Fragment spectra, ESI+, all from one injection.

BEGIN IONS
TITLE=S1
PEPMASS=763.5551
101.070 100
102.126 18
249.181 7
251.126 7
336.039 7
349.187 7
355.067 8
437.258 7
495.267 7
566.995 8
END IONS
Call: Low-mass fragments fit 102.126 C6H16N+, 101.070 C4H9N2O+. No formula scored well. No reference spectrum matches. Observed at 807 s.

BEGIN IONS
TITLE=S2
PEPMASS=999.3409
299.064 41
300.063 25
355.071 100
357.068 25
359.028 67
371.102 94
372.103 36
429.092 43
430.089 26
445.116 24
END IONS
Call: Reads as siloxane background ion. Observed at 814 s.

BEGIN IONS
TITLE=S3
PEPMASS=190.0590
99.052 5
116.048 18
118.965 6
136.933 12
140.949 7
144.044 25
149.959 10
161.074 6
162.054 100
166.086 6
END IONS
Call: Formula candidates: C9H8N3O2+ (score 0.08, explains 32%). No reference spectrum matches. Observed at 868 s.

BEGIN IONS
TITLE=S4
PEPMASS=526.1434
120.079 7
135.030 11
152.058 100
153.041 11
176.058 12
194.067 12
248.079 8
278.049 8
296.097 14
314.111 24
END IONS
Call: No formula scored well. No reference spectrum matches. Observed at 1099 s.

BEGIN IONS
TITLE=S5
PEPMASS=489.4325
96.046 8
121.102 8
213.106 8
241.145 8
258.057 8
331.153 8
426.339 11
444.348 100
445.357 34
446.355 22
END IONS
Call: Low-mass fragments fit 121.102 C9H13+, 96.046 C5H6NO+. No formula scored well. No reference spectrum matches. Observed at 1107 s.

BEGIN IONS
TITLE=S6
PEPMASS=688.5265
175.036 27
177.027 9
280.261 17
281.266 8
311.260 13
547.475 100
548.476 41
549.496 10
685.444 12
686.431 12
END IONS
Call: Formula candidates: C38H75NO7P+ (score 0.33, explains 65%). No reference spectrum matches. Observed at 1180 s.

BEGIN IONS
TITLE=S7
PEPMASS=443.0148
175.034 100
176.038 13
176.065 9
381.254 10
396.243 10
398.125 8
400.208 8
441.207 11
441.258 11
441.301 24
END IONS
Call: No formula scored well. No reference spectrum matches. Observed at 1198 s.

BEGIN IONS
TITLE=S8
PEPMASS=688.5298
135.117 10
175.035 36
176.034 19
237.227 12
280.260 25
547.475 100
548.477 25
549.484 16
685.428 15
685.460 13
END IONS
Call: Low-mass fragments fit 135.117 C10H15+. No formula scored well. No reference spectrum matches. Observed at 1226 s.

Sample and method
Source given for the study: Colostethus panamansis
MS platform: maXis
This injection: extract: ethyl acetate; medium: R2A broth; setting: ventral skin
Data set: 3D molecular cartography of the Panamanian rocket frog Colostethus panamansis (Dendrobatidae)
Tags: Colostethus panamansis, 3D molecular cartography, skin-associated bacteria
